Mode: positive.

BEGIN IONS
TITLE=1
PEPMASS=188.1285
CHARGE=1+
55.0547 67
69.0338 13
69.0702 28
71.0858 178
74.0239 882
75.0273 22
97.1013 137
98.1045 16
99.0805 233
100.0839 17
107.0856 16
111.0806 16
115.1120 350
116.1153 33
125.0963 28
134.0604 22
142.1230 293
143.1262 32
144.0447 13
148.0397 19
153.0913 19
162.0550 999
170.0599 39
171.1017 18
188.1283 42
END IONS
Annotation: Neutral losses: CH2O2 to 142.1230. Main product ions: 142.1230 C8H16NO+, 115.1120 C7H15O+, 99.0805 C6H11O+, 97.1013 C7H13+, 74.0239 C2H4NO2+, 71.0858 C5H11+. Composition C9H18NO3+; not identified further. Class: Carboxylic acids and derivatives. Confidence 0.95. Retention time: 1.9 min.

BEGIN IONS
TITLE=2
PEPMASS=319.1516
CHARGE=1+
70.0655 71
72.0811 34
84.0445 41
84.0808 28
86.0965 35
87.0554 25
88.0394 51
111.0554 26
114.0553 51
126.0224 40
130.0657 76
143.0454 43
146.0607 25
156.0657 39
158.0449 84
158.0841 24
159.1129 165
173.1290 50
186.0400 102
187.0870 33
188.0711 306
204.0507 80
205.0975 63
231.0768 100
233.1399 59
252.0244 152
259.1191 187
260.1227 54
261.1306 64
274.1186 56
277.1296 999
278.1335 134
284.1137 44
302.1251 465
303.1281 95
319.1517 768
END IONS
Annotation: Neutral losses: NH3 to 302.1251. Best ion formula, uncertain: C14H19N6O3+. This scan alone may not settle the call. Confidence 0.75. Retention time: 2.0 min.

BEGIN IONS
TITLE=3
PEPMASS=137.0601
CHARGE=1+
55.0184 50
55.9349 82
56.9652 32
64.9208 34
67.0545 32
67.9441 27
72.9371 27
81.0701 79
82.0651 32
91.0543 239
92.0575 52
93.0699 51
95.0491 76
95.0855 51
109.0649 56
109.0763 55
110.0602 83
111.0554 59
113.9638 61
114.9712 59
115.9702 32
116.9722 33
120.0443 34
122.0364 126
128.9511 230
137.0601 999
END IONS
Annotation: Neutral losses: CO to 109.0649, C2H2O to 95.0491, CO2 to 93.0699, CH2O2 to 91.0543. Peaks explained: 109.0649 C7H9O+, 95.0491 C6H7O+, 93.0699 C7H9+, 91.0543 C7H7+, 81.0701 C6H9+, 55.0184 C3H3O+. Composition C8H9O2+; not identified further. Retention time: 2.0 min.

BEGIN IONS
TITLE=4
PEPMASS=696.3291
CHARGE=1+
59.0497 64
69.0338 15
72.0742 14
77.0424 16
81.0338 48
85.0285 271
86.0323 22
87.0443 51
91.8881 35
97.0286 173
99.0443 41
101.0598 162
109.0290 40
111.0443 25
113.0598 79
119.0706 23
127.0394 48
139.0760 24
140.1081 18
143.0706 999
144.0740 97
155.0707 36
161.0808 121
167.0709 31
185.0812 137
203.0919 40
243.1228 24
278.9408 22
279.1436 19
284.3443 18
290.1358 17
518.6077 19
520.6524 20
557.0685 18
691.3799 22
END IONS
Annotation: Peaks explained: 143.0706 C7H11O3+, 101.0598 C5H9O2+, 97.0286 C5H5O2+, 85.0285 C4H5O2+. Best ion formula, uncertain: C27H54NO19+. Confidence 0.67. Retention time: 2.0 min.

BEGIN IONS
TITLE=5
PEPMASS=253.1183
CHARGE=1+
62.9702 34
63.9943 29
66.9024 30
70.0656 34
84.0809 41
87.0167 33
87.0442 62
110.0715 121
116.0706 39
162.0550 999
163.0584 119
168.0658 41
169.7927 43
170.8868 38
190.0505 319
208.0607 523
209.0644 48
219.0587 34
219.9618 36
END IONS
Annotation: Neutral losses: C2H7N to 208.0607, C3H9NO2 to 162.0550. Assigned ions: 208.0607 C10H10NO4+, 190.0505 C10H8NO3+, 162.0550 C9H8NO2+. Likely formula C12H13NO4 ([M+NH4]+, ion C12H17N2O4+). Confidence 0.84. Retention time: 2.0 min.

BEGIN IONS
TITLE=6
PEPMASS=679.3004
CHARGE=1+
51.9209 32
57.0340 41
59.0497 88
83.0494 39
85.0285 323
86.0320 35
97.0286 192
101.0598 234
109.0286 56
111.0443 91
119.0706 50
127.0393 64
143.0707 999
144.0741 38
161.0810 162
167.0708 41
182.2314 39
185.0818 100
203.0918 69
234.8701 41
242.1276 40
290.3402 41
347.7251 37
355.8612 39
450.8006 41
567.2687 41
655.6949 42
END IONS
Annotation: Low-mass fragments fit 161.0810 C7H13O4+, 143.0707 C7H11O3+, 101.0598 C5H9O2+, 97.0286 C5H5O2+, 85.0285 C4H5O2+. No confident formula. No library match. Retention time: 1.9 min.

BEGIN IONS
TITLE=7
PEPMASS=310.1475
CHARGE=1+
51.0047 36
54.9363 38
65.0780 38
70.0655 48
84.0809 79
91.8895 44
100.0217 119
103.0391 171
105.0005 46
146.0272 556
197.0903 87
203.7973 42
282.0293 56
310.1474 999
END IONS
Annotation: Assigned ions: 146.0272 C5H8NO2S+, 103.0391 C4H7O3+, 100.0217 C4H6NS+. Best ion formula, uncertain: C16H24NO3S+. Confidence 0.51. Retention time: 2.1 min.
Structure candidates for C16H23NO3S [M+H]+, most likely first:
0.13 CCC(C)(C)c1ccc(OCC2NC(C(=O)O)CS2)cc1
0.06 Cc1ccc(C(C)(C)C)c(OCC2NC(C(=O)O)CS2)c1
0.81 none of these

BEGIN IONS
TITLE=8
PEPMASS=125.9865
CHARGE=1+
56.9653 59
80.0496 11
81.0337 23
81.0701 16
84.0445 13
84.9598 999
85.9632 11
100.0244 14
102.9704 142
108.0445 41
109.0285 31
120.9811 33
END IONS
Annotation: Reads as calcium adduct ion (CaC3H4NO2+). Confidence 0.65. Retention time: 1.9 min.

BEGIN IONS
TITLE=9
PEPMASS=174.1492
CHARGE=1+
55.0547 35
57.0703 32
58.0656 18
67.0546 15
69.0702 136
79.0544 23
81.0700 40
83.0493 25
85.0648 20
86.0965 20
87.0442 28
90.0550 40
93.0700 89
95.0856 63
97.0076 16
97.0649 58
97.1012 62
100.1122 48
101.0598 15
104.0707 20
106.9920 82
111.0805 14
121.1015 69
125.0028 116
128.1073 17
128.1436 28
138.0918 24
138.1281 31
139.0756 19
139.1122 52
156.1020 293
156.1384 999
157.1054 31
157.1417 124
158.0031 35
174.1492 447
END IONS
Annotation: Neutral losses: H2O to 156.1384. Peaks explained: 156.1384 C9H18NO+, 121.1015 C9H13+, 93.0700 C7H9+, 69.0702 C5H9+. Tentatively 9-aminononanoic acid, NCCCCCCCCC(=O)O (C9H19NO2, [M+H]+). Confidence 0.65. Retention time: 2.0 min.
Structure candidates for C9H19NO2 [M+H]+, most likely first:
0.65 9-aminononanoic acid, NCCCCCCCCC(=O)O
0.35 none of these

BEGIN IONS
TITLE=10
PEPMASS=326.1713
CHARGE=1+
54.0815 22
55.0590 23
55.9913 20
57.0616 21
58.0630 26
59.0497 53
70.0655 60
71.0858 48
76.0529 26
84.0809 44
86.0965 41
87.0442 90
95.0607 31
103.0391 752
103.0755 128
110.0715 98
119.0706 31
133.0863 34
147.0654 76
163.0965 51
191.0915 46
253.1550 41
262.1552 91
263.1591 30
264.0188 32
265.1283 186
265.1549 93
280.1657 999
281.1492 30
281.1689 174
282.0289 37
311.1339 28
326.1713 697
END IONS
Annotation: Neutral losses: CH2O2 to 280.1657. Likely formula C15H23N3O5 ([M+H]+, ion C15H24N3O5+). This scan alone may not settle the call. Confidence 0.77. Retention time: 2.0 min.

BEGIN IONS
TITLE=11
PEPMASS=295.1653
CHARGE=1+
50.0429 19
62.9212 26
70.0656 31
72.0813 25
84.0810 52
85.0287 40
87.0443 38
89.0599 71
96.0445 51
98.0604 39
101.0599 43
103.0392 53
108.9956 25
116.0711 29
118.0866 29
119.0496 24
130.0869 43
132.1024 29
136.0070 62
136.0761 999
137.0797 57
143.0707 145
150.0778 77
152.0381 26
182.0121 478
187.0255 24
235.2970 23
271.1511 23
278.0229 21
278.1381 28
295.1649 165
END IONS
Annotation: Likely H-Tyr-Leu-OH, CC(C)CC(NC(=O)C(N)Cc1ccc(O)cc1)C(=O)O or a close isomer (C15H22N2O4, [M+H]+). Confidence 0.77. Retention time: 2.0 min.

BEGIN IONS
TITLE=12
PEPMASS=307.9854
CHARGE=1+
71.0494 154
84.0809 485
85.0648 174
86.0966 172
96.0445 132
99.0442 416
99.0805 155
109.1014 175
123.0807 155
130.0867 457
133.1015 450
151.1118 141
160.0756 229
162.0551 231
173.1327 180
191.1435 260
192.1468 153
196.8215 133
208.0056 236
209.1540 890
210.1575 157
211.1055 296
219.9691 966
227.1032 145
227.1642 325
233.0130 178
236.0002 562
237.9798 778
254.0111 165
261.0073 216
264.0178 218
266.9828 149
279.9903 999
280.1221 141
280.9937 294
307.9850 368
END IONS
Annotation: Reads as iron adduct ion (FeC11H10NO6+). This scan alone may not settle the call. Confidence 0.84. Retention time: 2.0 min.

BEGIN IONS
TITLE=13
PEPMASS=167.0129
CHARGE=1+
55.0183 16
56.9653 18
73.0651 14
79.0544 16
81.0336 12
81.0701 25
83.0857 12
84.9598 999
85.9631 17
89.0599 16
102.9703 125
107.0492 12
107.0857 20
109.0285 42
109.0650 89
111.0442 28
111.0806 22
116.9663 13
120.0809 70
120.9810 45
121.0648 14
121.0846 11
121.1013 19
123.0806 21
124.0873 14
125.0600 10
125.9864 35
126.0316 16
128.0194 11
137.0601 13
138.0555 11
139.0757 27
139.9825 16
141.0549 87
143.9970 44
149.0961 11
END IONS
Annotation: Reads as calcium adduct ion (CaC5H7N2O2+). Confidence 0.54. Retention time: 2.0 min.

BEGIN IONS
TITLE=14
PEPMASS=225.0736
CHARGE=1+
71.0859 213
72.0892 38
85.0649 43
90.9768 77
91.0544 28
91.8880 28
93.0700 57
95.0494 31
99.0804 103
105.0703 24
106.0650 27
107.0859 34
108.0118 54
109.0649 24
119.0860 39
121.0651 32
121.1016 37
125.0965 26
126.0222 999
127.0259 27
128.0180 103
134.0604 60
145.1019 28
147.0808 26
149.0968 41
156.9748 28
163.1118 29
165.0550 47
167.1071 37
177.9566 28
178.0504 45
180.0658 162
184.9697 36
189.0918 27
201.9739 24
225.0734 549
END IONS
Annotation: Best ion formula, uncertain: C9H14NaO5+. This scan alone may not settle the call. Much of the strong signal is not assigned to this ion. Retention time: 2.0 min.

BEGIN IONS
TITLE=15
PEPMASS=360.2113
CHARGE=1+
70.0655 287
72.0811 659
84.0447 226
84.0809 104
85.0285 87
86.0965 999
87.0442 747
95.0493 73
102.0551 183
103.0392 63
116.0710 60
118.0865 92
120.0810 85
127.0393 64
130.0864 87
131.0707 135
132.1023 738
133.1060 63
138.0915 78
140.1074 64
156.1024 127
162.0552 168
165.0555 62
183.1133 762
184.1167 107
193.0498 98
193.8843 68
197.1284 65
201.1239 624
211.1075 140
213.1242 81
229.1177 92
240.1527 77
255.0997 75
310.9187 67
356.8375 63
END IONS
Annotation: Likely formula C16H29N3O6 ([M+H]+, ion C16H30N3O6+). Confidence 0.87. Retention time: 2.1 min.
Structure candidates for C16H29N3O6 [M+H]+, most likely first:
0.09 Glu-Val-Leu, CC(C)CC(NC(=O)C(NC(=O)C(N)CCC(=O)O)C(C)C)C(=O)O
0.03 Glu-Val-Ile, CCC(C)C(NC(=O)C(NC(=O)C(N)CCC(=O)O)C(C)C)C(=O)O
0.88 none of these

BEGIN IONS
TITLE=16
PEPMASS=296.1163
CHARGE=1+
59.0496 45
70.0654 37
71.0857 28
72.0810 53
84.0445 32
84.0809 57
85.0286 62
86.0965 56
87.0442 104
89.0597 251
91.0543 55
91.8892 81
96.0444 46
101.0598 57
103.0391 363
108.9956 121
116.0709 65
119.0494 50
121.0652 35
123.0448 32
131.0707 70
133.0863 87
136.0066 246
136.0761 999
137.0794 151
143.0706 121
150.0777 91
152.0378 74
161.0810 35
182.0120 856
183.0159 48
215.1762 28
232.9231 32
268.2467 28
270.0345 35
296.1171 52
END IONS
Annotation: Likely formula C11H21NO6S ([M+H]+, ion C11H22NO6S+). This scan alone may not settle the call. Confidence 0.72. Retention time: 2.0 min.
Structure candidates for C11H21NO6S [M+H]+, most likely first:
0.13 CCCCCC(=O)CC(NCCS(=O)(=O)O)C(=O)O (in silico)
0.87 none of these

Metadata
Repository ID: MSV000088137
